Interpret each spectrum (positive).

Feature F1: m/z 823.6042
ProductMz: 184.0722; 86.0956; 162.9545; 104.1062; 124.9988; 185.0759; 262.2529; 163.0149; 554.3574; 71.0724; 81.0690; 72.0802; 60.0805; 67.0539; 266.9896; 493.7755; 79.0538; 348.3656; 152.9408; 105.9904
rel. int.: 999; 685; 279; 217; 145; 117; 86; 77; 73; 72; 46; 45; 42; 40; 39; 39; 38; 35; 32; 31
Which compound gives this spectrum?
Likely the lipid SM 40:2;O2 (C45H89N2O6P, [M+K]+). This ion alone may not settle the call. Estimated probability 0.71. RT = 17.2 min.
Assigned peaks: 60.0805 = C3H10N+; 67.0539 = C5H7+; 72.0802 = C4H10N+; 81.0690 = C6H9+; 86.0956 = C5H12N+; 104.1062 = C5H14NO+; 162.9545 = C2H5KO4P+

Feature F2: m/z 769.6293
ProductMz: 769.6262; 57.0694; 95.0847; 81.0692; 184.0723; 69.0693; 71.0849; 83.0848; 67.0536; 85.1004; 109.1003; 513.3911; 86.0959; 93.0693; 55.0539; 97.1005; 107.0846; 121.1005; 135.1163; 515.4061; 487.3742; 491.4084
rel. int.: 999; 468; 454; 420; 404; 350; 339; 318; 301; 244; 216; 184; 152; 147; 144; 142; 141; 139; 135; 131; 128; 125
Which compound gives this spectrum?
By mass alone: 135.1163 C10H15+, 121.1005 C9H13+, 109.1003 C8H13+, 107.0846 C8H11+, 97.1005 C7H13+, 95.0847 C7H11+, 93.0693 C7H9+, 86.0959 C5H12N+, 85.1004 C6H13+, 83.0848 C6H11+, 81.0692 C6H9+, 71.0849 C5H11+, 69.0693 C5H9+, 67.0536 C5H7+, 57.0694 C4H9+, 55.0539 C4H7+. No formula scored well. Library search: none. RT = 17.4 min

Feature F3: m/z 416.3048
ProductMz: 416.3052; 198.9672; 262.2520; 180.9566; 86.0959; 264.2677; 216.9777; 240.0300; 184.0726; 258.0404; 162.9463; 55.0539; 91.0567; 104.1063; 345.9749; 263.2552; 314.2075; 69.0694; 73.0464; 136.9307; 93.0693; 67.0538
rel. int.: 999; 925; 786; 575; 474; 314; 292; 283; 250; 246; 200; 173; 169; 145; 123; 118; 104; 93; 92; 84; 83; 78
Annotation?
By mass alone: 104.1063 C5H14NO+, 93.0693 C7H9+, 86.0959 C5H12N+, 69.0694 C5H9+, 67.0538 C5H7+, 55.0539 C4H7+. No formula scored well. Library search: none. RT = 17.5 min

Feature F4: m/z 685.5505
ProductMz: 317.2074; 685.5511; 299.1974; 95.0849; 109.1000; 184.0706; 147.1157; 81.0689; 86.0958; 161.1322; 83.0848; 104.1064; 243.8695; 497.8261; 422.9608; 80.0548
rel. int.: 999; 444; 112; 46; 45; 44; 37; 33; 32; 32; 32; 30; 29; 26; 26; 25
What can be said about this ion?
Ion C45H74NaO3+, likely [M+Na]+ of C45H74O3; structure open. Estimated probability 0.77. RT = 17.4 min.
Assigned peaks: 95.0849 = C7H11+; 109.1000 = C8H13+; 299.1974 = C20H27O2+; 685.5511 = C45H74NaO3+ (precursor)

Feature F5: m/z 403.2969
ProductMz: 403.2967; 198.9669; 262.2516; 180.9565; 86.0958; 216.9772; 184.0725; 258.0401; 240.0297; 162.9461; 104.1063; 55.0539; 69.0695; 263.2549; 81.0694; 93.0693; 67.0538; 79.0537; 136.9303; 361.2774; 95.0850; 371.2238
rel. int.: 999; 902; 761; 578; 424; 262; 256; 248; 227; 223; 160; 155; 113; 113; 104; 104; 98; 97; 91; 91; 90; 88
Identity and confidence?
By mass alone: 104.1063 C5H14NO+, 95.0850 C7H11+, 93.0693 C7H9+, 86.0958 C5H12N+, 81.0694 C6H9+, 79.0537 C6H7+, 69.0695 C5H9+, 67.0538 C5H7+, 55.0539 C4H7+. No formula scored well. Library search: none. RT = 17.3 min

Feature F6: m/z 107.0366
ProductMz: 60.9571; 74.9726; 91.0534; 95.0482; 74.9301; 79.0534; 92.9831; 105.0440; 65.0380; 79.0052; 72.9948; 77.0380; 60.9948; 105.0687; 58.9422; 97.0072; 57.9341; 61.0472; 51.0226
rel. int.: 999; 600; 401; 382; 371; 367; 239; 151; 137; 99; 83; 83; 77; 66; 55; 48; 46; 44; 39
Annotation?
By mass alone: 77.0380 C6H5+, 65.0380 C5H5+. No formula scored well. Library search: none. RT = 17.2 min

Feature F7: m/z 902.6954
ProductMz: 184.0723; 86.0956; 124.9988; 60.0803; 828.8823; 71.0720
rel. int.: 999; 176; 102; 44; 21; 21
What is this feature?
Ion C54H97NO7P+, likely [M+H]+ of C54H96NO7P; structure open. Estimated probability 0.84. RT = 17.2 min.
Assigned peaks: 60.0803 = C3H10N+; 86.0956 = C5H12N+; 124.9988 = C2H6O4P+; 184.0723 = C5H15NO4P+

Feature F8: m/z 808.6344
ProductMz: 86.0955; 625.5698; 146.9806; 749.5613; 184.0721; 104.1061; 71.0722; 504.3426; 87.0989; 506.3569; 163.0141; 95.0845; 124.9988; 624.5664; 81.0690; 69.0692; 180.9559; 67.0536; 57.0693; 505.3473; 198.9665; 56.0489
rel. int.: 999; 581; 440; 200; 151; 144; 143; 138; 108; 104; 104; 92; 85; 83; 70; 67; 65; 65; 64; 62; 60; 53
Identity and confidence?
Likely the lipid SM 40:2;O2 (C45H89N2O6P, [M+Na]+). What was isolated is the M+1 isotope of that ion. Estimated probability 0.87. RT = 17.3 min

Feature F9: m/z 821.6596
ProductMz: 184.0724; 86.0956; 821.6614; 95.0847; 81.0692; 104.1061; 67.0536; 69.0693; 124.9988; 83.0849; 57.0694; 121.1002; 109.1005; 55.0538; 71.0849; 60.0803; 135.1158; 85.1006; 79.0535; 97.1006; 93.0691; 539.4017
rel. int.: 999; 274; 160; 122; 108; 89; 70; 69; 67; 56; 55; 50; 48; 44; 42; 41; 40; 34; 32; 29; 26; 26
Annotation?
By mass alone: 104.1061 C5H14NO+, 95.0847 C7H11+, 86.0956 C5H12N+, 83.0849 C6H11+, 81.0692 C6H9+, 69.0693 C5H9+, 67.0536 C5H7+, 57.0694 C4H9+. No formula scored well. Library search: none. RT = 17.4 min

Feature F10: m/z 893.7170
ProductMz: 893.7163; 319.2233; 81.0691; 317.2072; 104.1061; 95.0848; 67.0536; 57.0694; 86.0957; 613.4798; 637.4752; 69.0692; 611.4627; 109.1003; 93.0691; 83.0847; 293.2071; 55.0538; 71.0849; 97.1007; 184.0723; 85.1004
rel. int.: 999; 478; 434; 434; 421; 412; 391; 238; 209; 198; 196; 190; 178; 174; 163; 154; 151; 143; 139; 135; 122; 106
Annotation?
By mass alone: 109.1003 C8H13+, 104.1061 C5H14NO+, 97.1007 C7H13+, 95.0848 C7H11+, 93.0691 C7H9+, 86.0957 C5H12N+, 85.1004 C6H13+, 83.0847 C6H11+, 81.0691 C6H9+, 71.0849 C5H11+, 69.0692 C5H9+, 67.0536 C5H7+, 57.0694 C4H9+, 55.0538 C4H7+. No formula scored well. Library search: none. RT = 17.3 min

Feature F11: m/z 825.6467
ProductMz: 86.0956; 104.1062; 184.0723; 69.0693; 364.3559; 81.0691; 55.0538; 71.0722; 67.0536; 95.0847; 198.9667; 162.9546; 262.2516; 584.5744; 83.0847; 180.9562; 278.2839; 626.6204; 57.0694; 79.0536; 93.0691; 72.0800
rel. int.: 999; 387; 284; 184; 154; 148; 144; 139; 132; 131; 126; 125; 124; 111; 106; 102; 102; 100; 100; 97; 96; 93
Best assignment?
By mass alone: 104.1062 C5H14NO+, 95.0847 C7H11+, 93.0691 C7H9+, 86.0956 C5H12N+, 83.0847 C6H11+, 81.0691 C6H9+, 79.0536 C6H7+, 72.0800 C4H10N+, 69.0693 C5H9+, 67.0536 C5H7+, 57.0694 C4H9+, 55.0538 C4H7+. No formula scored well. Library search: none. RT = 17.3 min

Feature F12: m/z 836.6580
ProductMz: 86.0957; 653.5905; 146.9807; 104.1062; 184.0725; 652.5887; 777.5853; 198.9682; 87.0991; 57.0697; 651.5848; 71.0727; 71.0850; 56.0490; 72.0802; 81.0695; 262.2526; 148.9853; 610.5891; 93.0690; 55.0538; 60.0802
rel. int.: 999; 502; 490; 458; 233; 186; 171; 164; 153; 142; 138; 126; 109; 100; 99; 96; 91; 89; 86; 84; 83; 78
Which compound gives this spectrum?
By mass alone: 104.1062 C5H14NO+, 93.0690 C7H9+, 86.0957 C5H12N+, 81.0695 C6H9+, 72.0802 C4H10N+, 71.0850 C5H11+, 60.0802 C3H10N+, 57.0697 C4H9+, 56.0490 C3H6N+, 55.0538 C4H7+. No formula scored well. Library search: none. RT = 17.5 min

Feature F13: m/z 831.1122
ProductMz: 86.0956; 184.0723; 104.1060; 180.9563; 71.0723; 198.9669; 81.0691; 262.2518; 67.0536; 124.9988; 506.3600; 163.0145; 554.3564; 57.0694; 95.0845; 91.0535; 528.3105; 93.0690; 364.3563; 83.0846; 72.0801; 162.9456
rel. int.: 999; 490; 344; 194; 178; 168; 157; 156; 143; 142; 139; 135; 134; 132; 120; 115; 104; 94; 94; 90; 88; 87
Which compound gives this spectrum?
By mass alone: 104.1060 C5H14NO+, 95.0845 C7H11+, 93.0690 C7H9+, 91.0535 C7H7+, 86.0956 C5H12N+, 83.0846 C6H11+, 81.0691 C6H9+, 72.0801 C4H10N+, 67.0536 C5H7+, 57.0694 C4H9+. No formula scored well. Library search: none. RT = 17.3 min

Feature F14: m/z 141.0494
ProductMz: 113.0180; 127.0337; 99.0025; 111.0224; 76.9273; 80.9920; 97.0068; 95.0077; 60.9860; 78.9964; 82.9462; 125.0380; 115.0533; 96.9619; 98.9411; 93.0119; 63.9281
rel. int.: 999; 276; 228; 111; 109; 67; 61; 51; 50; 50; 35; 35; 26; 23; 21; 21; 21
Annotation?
Mass differences fit C2H4 to 113.0180, C3H6 to 99.0025. No formula scored well. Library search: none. RT = 17.6 min

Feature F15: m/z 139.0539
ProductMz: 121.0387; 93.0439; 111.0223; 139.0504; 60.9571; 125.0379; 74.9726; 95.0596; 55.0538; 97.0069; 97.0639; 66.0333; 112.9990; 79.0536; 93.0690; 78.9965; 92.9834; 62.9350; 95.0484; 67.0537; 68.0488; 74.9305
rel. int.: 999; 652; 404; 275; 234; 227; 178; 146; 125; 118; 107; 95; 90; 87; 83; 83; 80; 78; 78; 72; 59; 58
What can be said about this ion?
Mass differences fit C2H4 to 111.0223, C3H6 to 97.0069. No formula scored well. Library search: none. RT = 16.8 min

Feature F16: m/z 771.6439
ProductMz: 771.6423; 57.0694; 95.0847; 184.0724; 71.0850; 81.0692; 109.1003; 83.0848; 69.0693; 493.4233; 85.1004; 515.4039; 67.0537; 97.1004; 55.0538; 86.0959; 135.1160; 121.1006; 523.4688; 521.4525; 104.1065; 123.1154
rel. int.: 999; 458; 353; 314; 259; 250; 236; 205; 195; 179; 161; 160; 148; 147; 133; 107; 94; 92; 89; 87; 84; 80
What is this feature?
By mass alone: 135.1160 C10H15+, 123.1154 C9H15+, 121.1006 C9H13+, 109.1003 C8H13+, 104.1065 C5H14NO+, 97.1004 C7H13+, 95.0847 C7H11+, 86.0959 C5H12N+, 85.1004 C6H13+, 83.0848 C6H11+, 81.0692 C6H9+, 71.0850 C5H11+, 69.0693 C5H9+, 67.0537 C5H7+, 57.0694 C4H9+, 55.0538 C4H7+. No formula scored well. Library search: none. RT = 17.3 min

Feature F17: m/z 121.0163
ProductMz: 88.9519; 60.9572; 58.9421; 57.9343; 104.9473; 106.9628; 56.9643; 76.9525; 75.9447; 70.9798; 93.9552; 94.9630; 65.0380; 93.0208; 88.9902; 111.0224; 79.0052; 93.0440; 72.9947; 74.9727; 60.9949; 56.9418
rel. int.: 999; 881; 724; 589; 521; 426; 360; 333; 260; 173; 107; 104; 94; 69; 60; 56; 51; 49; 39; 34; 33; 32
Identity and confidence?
Reads as inorganic or metal-containing ion. Estimated probability 0.80. RT = 17.4 min

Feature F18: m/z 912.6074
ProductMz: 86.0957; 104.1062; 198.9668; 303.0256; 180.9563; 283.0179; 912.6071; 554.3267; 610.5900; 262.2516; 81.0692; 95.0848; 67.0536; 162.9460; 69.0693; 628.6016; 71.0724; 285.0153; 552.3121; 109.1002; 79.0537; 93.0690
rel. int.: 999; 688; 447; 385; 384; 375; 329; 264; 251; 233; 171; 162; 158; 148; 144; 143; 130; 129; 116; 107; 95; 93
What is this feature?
By mass alone: 109.1002 C8H13+, 104.1062 C5H14NO+, 95.0848 C7H11+, 93.0690 C7H9+, 86.0957 C5H12N+, 81.0692 C6H9+, 79.0537 C6H7+, 69.0693 C5H9+, 67.0536 C5H7+. No formula scored well. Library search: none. RT = 17.5 min

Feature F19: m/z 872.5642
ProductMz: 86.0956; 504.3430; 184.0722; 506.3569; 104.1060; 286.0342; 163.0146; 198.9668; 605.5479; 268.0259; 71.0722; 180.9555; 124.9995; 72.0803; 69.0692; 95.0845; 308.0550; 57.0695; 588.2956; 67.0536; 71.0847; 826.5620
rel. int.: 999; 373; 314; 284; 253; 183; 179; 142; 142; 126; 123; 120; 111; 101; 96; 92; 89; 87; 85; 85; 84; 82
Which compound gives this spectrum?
By mass alone: 104.1060 C5H14NO+, 95.0845 C7H11+, 86.0956 C5H12N+, 72.0803 C4H10N+, 71.0847 C5H11+, 69.0692 C5H9+, 67.0536 C5H7+, 57.0695 C4H9+. No formula scored well. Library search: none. RT = 17.2 min

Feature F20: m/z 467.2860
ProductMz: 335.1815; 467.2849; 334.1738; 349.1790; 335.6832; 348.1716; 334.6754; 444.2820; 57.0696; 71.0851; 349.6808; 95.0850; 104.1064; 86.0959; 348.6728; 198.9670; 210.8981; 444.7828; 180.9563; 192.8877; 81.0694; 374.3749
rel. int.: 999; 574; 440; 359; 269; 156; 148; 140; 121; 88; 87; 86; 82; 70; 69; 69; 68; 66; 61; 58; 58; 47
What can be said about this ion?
By mass alone: 104.1064 C5H14NO+, 95.0850 C7H11+, 86.0959 C5H12N+, 81.0694 C6H9+, 71.0851 C5H11+, 57.0696 C4H9+. No formula scored well. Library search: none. RT = 17.4 min

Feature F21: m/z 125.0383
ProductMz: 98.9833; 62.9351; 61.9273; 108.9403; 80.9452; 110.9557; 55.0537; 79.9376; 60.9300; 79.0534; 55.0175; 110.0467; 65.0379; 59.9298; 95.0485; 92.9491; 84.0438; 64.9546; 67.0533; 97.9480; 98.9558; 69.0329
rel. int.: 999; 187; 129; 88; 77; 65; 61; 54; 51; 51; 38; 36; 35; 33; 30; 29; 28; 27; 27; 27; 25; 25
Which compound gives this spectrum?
No formula scored well. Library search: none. RT = 16.8 min

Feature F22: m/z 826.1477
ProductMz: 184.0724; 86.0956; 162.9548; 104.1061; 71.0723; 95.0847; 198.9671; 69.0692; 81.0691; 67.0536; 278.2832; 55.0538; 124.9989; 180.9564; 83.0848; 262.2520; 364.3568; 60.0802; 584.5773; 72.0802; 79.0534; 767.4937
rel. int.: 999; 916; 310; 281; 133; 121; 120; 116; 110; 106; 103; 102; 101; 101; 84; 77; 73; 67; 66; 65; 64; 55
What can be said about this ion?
By mass alone: 104.1061 C5H14NO+, 95.0847 C7H11+, 86.0956 C5H12N+, 83.0848 C6H11+, 81.0691 C6H9+, 79.0534 C6H7+, 72.0802 C4H10N+, 69.0692 C5H9+, 67.0536 C5H7+, 60.0802 C3H10N+, 55.0538 C4H7+. No formula scored well. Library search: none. RT = 17.3 min

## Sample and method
Mass spectrometer: Orbitrap Fusion Lumos
Sample metadata: run type: blank; method: C18 HSS T3, positive mode
Project: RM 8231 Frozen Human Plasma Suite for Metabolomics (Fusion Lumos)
